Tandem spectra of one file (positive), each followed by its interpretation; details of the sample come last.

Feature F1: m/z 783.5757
81.0705	34	C6H9+
135.1170	26	C10H15+
159.1168	40	C12H15+
161.1328	34	C12H17+
355.2632	61	C24H35O2+
356.2670	34
357.2784	97	C24H37O2+
373.2736	100	C24H37O3+
374.2780	69
391.2856	24	C24H39O4+
What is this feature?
Ion formula probably C48H79O8+. This spectrum alone may not be enough to confirm it. It comes off at 5.2 min.

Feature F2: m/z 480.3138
75.0270	100	C3H7S+
92.0534	28	C3H10NS+
145.1011	4	C11H13+
147.1168	5	C11H15+
307.2423	7
335.2393	14
353.2471	10	C24H33O2+
444.2957	11	C27H42NO2S+ (loss of 2 H2O)
462.3002	10
480.3154	23	precursor
Best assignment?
Tentatively CSCCNC(=O)CCC(C)C1CCC2C3C(=O)CC4CC(O)CCC4(C)C3CC(O)C12C or a related isomer (C27H45NO4S, [M+H]+). Likely class: Steroids and steroid derivatives. It comes off at 4.8 min.
Candidates for C27H45NO4S [M+H]+, with the chance of each: CSCCNC(=O)CCC(C)C1CCC2C3C(=O)CC4CC(O)CCC4(C)C3CC(O)C12C, p=0.32; not listed, p=0.68

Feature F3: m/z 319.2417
95.0860	7	C7H11+
109.1016	6	C8H13+
121.1014	6	C9H13+
137.0597	8
159.1169	10	C12H15+
209.1326	15	C16H17+
211.1485	9	C16H19+
223.1481	16	C17H19+ (loss of C7H12)
263.1794	11	C20H23+ (loss of C4H8)
319.2421	100	precursor
Identity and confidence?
Ion formula probably C24H31+. It comes off at 5.2 min.

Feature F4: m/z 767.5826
81.0706	28	C6H9+
95.0860	9	C7H11+
107.0860	9	C8H11+
121.1017	8	C9H13+
135.1169	20	C10H15+
161.1326	23	C12H17+
175.1487	12	C13H19+
221.1538	8	C14H21O2+
357.2787	100	C24H37O2+
358.2825	11
What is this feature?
Tentatively CC(CCC(=O)OC1CCC2(C)C(CCC3C2CC(O)C2(C)C(C(C)CCC(=O)O)CCC32)C1)C1CCC2C3CCC4CC(O)CCC4(C)C3CC(O)C12C or a related isomer (C48H78O7, [M+H]+). Likely class: Steroids and steroid derivatives. It comes off at 5.2 min.

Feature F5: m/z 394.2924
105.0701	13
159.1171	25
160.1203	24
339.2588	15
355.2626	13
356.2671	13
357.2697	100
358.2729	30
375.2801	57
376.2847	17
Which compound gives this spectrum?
By mass alone: 159.1171 C12H15+, 105.0701 C8H9+. No confident formula. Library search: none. It comes off at 5.3 min.

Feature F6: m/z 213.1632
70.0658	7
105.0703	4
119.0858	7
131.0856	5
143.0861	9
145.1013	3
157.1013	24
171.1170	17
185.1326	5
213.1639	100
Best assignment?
Mass differences fit C2H4 to 185.1326, C3H6 to 171.1170, C4H8 to 157.1013, C5H8 to 145.1013. By mass alone: 171.1170 C13H15+, 157.1013 C12H13+, 145.1013 C11H13+, 143.0861 C11H11+, 131.0856 C10H11+, 119.0858 C9H11+, 105.0703 C8H9+. No confident formula. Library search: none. It comes off at 5.3 min.

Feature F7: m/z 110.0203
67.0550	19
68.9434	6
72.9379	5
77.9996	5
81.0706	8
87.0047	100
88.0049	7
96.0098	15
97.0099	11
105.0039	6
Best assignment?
Likely magnesium adduct ion: MgC2H4N3O+. This scan alone may not settle the call. It comes off at 5.6 min.

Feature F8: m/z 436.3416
95.0863	30	C7H11+
107.0859	32	C8H11+
145.1011	51	C11H13+
161.1320	34	C12H17+
275.1140	34
303.2587	33
309.2578	100	C23H33+
355.2652	75	C24H35O2+ (loss of C2H11NO2)
373.2757	98	C24H37O3+ (loss of C2H9NO)
Annotation?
Ion C26H46NO4+, likely [M+NH4]+ of C26H42O4; structure open. Likely class: Steroids and steroid derivatives. It comes off at 5.4 min.
Candidates for C26H42O4 [M+NH4]+, with the chance of each: CCOC(=O)CCC(C)C1CCC2C3CCC4CC(O)CCC4(C)C3CC(=O)C12C (in silico), p=0.13; COC(=O)CCC(C)C1CCC2C3CCC4CC(OC)CCC4(C)C3CC(=O)C12C, p=0.06; not listed, p=0.81

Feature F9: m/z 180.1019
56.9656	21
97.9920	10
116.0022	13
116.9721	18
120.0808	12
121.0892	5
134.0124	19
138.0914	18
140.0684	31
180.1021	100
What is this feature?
The ion is C10H14NO2+. It comes off at 5.7 min.

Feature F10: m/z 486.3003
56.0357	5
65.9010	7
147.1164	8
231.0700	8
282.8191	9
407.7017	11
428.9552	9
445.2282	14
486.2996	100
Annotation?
The ion is C27H45NNaO3S+. Another ion of the same compound would help confirm this. It comes off at 5.5 min.

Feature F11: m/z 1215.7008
148.0734	18	C7H11NNaO+
184.0732	2
202.0839	81
203.0874	4
315.1679	100
316.1715	8
327.1679	21
328.1722	2
619.3462	9
620.3486	1
Best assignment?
Ion formula probably C66H96N8NaO12+. Likely class: Tetrapyrroles and derivatives. It comes off at 5.2 min.
Candidates for C33H48N4O6 [2M+Na]+, with the chance of each: Stercobilinogen, CCC1C(=O)NC(Cc2[nH]c(Cc3[nH]c(CC4NC(=O)C(C)C4CC)c(C)c3CCC(=O)O)c(CCC(=O)O)c2C)C1C, p=0.30; not listed, p=0.70

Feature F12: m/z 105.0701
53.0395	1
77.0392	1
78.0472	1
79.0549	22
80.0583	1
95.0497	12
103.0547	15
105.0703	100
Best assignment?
The ion is C8H9+. It comes off at 5.1 min.

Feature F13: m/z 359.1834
107.0861	18	C8H11+
133.1017	17	C10H13+
145.1014	15	C11H13+
147.1165	16	C11H15+
159.1173	18	C12H15+
199.1485	19	C15H19+
323.2360	20
341.1722	15	C19H26NaO4+ (loss of H2O)
341.2469	59
359.1845	100	precursor
What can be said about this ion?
Ion C19H28NaO5+, likely [M+Na]+ of C19H28O5; structure open. It comes off at 4.9 min.

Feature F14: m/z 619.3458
148.0733	22	C7H11NNaO+
184.0738	2
190.0836	1
202.0839	83	C10H13NNaO2+
203.0874	4
315.1678	100
316.1712	9
327.1680	25
328.1715	2
619.3450	2	precursor
Annotation?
Likely Stercobilinogen, CCC1C(=O)NC(Cc2[nH]c(Cc3[nH]c(CC4NC(=O)C(C)C4CC)c(C)c3CCC(=O)O)c(CCC(=O)O)c2C)C1C (C33H48N4O6, [M+Na]+). It comes off at 5.1 min.
Candidates for C33H48N4O6 [M+Na]+, with the chance of each: Stercobilinogen, CCC1C(=O)NC(Cc2[nH]c(Cc3[nH]c(CC4NC(=O)C(C)C4CC)c(C)c3CCC(=O)O)c(CCC(=O)O)c2C)C1C, p=0.77; not listed, p=0.23

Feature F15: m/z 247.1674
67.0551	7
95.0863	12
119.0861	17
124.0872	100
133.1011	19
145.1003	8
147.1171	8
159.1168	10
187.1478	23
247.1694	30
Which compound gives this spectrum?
Ion formula probably C16H23O2+. It comes off at 5.7 min.

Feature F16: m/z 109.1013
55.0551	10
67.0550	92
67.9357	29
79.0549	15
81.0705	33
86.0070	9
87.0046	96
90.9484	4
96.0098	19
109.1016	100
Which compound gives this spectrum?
The ion is C8H13+. It comes off at 5.5 min.

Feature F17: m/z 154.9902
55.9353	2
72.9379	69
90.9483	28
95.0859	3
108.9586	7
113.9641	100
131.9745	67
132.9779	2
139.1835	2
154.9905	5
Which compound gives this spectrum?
Likely inorganic or metal-containing ion. It comes off at 4.9 min.

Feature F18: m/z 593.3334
136.1123	30	C9H14N+
140.0684	9
168.0659	4	C8H10NO3+
180.1021	100	C10H14NO2+
181.1044	7
259.1807	25	C16H23N2O+
299.1758	22	C18H23N2O2+
300.1810	5
303.1718	9	C17H23N2O3+
347.1600	24	C18H23N2O5+
What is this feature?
Tentatively Urobilinogen, CCC1=C(C)C(Cc2[nH]c(Cc3[nH]c(CC4NC(=O)C(C)=C4CC)c(C)c3CCC(=O)O)c(CCC(=O)O)c2C)NC1=O (C33H44N4O6, [M+H]+). Likely class: Tetrapyrroles and derivatives. It comes off at 5.0 min.
Candidates for C33H44N4O6 [M+H]+, with the chance of each: Urobilinogen, CCC1=C(C)C(Cc2[nH]c(Cc3[nH]c(CC4NC(=O)C(C)=C4CC)c(C)c3CCC(=O)O)c(CCC(=O)O)c2C)NC1=O, p=0.61; CCC1=C(C)C(Cc2[nH]c(Cc3[nH]c(CC4NC(=O)C(CC)=C4C)c(C)c3CCC(=O)O)c(CCC(=O)O)c2C)NC1=O, p=0.08; not listed, p=0.31

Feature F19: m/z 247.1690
81.0707	26	C6H9+
95.0858	20	C7H11+
105.0704	38	C8H9+
119.0859	41	C9H11+
124.0874	53
133.1010	24	C10H13+
147.1167	40	C11H15+
187.1484	43	C14H19+ (loss of C2H4O2)
211.1487	28	C16H19+ (loss of 2 H2O)
247.1696	100	precursor
What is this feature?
The ion is C16H23O2+. It comes off at 5.1 min.

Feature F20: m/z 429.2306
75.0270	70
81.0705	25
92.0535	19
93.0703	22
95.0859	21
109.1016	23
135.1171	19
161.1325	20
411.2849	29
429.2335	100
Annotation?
By mass alone: 161.1325 C12H17+, 135.1171 C10H15+, 109.1016 C8H13+, 95.0859 C7H11+, 93.0703 C7H9+, 81.0705 C6H9+. No confident formula. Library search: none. It comes off at 5.3 min.

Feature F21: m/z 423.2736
93.0704	23	C7H9+
95.0861	30	C7H11+
130.0655	88
131.0690	23
145.1017	21	C11H13+
168.1021	26
180.1028	19
341.2478	24	C23H33O2+ (loss of CH6O4)
351.2322	20	C24H31O2+ (loss of H8O4)
405.2637	100	C24H37O5+ (loss of H2O)
What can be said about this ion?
Ion C24H39O6+, likely [M+H]+ of C24H38O6; structure open. This scan alone may not settle the call. It comes off at 4.9 min.

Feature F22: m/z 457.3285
95.0863	5	C7H11+
109.1015	6	C8H13+
147.1171	4	C11H15+
214.0739	4
397.2719	4	C24H38NaO3+ (loss of C3H8O)
402.3970	4
415.2821	100	C24H40NaO4+ (loss of C3H6)
416.2329	6
416.2854	62
457.3314	78	precursor
What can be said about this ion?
Ion formula probably C27H46NaO4+. It comes off at 5.4 min.
Candidates for C27H46O4 [M+Na]+, with the chance of each: CC(C)OC1CC2CC(O)CCC2(C)C2CCC3(C)C(C(C)CCC(=O)O)CCC3C12, p=0.04; CC(C)OC(=O)CCC(C)C1CCC2C3C(O)CC4CC(O)CCC4(C)C3CCC12C, p=0.03; CC(C)OC(=O)CCC(C)C1CCC2C3CCC4CC(O)CCC4(C)C3CC(O)C12C (in silico), p=0.03; not listed, p=0.90

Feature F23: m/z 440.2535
95.0860	11	C7H11+
136.1124	27	C9H14N+
149.0963	9	C10H13O+
152.0708	15	C8H10NO2+
194.0811	11	C10H12NO3+
269.1662	11	C17H21N2O+
287.1754	49	C17H23N2O2+
315.1700	100	C18H23N2O3+
340.2828	17
399.2501	15
Best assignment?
Ion formula probably C25H34N3O4+. This spectrum alone may not be enough to confirm it. It comes off at 5.1 min.

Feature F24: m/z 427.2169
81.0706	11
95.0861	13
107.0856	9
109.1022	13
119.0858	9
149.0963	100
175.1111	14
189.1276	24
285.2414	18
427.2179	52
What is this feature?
Candidate ion formulas, none certain: C18H35O11+, score 0.60. If right, neutral C18H34O11, [M+H]+. If C18H35O11+: fragments: 189.1276 C13H17O+, 175.1111 C12H15O+, 149.0963 C10H13O+, 119.0858 C9H11+, 109.1022 C8H13+, 107.0856 C8H11+, 95.0861 C7H11+, 81.0706 C6H9+. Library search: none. It comes off at 5.5 min.

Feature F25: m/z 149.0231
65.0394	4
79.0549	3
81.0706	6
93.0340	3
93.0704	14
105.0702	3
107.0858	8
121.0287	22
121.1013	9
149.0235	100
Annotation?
The ion is C8H5O3+. It comes off at 5.0 min.

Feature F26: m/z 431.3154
81.0706	18	C6H9+
95.0861	22	C7H11+
109.1017	19	C8H13+
147.1170	17	C11H15+
159.1170	39	C12H15+
161.1324	16	C12H17+
355.2632	62	C24H35O2+ (loss of C3H8O2)
373.2735	100	C24H37O3+ (loss of C3H6O)
391.2835	18	C24H39O4+ (loss of C3H4)
413.3080	27
What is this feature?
Tentatively CC(CCC(=O)OCCCO)C1CCC2C3C(O)C(O)C4CC(O)CCC4(C)C3CCC12C or a related isomer (C27H46O6, [M+H-2H2O]+). Likely class: Steroids and steroid derivatives. It comes off at 5.2 min.
Candidates for C27H46O6 [M+H-2H2O]+, with the chance of each: CC(CCC(=O)OCCCO)C1CCC2C3C(O)C(O)C4CC(O)CCC4(C)C3CCC12C, p=0.13; not listed, p=0.87

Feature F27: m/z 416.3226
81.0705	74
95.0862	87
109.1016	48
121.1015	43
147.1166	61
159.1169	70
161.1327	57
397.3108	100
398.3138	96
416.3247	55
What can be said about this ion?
Ion formula probably C27H43O3+. What was isolated is the M+1 isotope of that ion. It comes off at 5.5 min.

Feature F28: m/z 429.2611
81.0704	6	C6H9+
93.0705	5	C7H9+
95.0861	6	C7H11+
107.0857	7	C8H11+
121.1014	6	C9H13+
145.1019	5	C11H13+
180.1019	6
393.2770	7
411.2878	11
429.2597	100	precursor
What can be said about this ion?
Ion C24H38NaO5+, likely [M+Na]+ of C24H38O5; structure open. Likely class: Steroids and steroid derivatives. This scan alone may not settle the call. It comes off at 5.0 min.
Candidates for C24H38O5 [M+Na]+, with the chance of each: 3alpha,9alpha-Dihydroxy-11-oxo-5beta-cholan-24-oic Acid, CC(CCC(=O)O)C1CCC2C3CCC4CC(O)CCC4(C)C3(O)C(=O)CC12C, p=0.09; 3alpha,6beta,7beta-Trihydroxy-5beta-chol-22-en-24-oic Acid, CC(C=CC(=O)O)C1CCC2C3C(O)C(O)C4CC(O)CCC4(C)C3CCC12C, p=0.09; not listed, p=0.82

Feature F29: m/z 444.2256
75.0270	10
95.0859	8	C7H11+
107.0860	9	C8H11+
130.0656	19	C9H8N+
148.0737	40	C7H11NNaO+
202.0839	84	C10H13NNaO2+
315.1679	42	C16H24N2NaO3+
327.1686	17	C17H24N2NaO3+
427.2459	17
444.2269	100	precursor
Identity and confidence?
Ion formula probably C25H31N3NaO3+. This scan alone may not settle the call. It comes off at 4.9 min.

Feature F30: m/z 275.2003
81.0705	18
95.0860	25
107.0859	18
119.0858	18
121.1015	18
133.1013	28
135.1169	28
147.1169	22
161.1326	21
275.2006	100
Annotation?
By mass alone: 161.1326 C12H17+, 147.1169 C11H15+, 135.1169 C10H15+, 133.1013 C10H13+, 121.1015 C9H13+, 119.0858 C9H11+, 107.0859 C8H11+, 95.0860 C7H11+, 81.0705 C6H9+. No confident formula. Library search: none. It comes off at 5.1 min.

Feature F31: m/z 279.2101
67.0550	6	C5H7+
81.0705	9	C6H9+
95.0861	10	C7H11+
109.1014	6	C8H13+
169.1011	6	C13H13+
183.1167	6	C14H15+ (loss of C7H12)
206.1142	24
215.1194	9
224.1245	16
279.2102	100	precursor
What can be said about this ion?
Ion formula probably C21H27+. Possibly formed in the source. It comes off at 5.3 min.

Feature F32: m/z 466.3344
75.0270	100	C3H7S+
81.0705	4	C6H9+
92.0533	30	C3H10NS+
161.1328	4	C12H17+
321.2573	4	C24H33+
339.2676	6	C24H35O+
418.3316	7	C26H44NO3+ (loss of CH4S)
430.3137	11	C27H44NOS+ (loss of 2 H2O)
448.3225	5
466.3373	5	precursor
Identity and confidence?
Tentatively CSCCNC(=O)CCC(C)C1CCC2C3CCC4CC(O)CCC4(C)C3CC(O)C12C or a related isomer (C27H47NO3S, [M+H]+). Likely class: Steroids and steroid derivatives. It comes off at 5.3 min.
Candidates for C27H47NO3S [M+H]+, with the chance of each: CSCCNC(=O)CCC(C)C1CCC2C3CCC4CC(O)CCC4(C)C3CC(O)C12C, p=0.31; CSCCNC(=O)CCC(C)C1CCC2C3C(O)CC4CC(O)CCC4(C)C3CCC12C, p=0.19; not listed, p=0.50

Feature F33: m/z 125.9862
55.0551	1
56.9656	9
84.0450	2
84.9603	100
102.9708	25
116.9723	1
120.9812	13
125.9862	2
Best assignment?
Likely calcium adduct ion: CaC3H4NO2+. It comes off at 5.0 min.

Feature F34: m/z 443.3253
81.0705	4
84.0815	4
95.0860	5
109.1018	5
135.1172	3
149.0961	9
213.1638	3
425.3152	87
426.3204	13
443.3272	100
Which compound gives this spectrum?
Mass differences fit H2O to 425.3152. By mass alone: 149.0961 C10H13O+, 109.1018 C8H13+, 95.0860 C7H11+. No confident formula. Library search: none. It comes off at 5.5 min.

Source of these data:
Species: Rattus norvegicus
Instrument: Q Exactive
Sleep: ad libitum
Time: time point 3
Latitude and longitude as deposited: 42.06 N, 87.67 W
Strain: Sprague Dawley
Extract: methanol-water methanol-water (1:1)
Material: feces
Treatment: control diet
Method: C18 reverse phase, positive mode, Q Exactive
Project: ONR Primary - Stool and Plasma
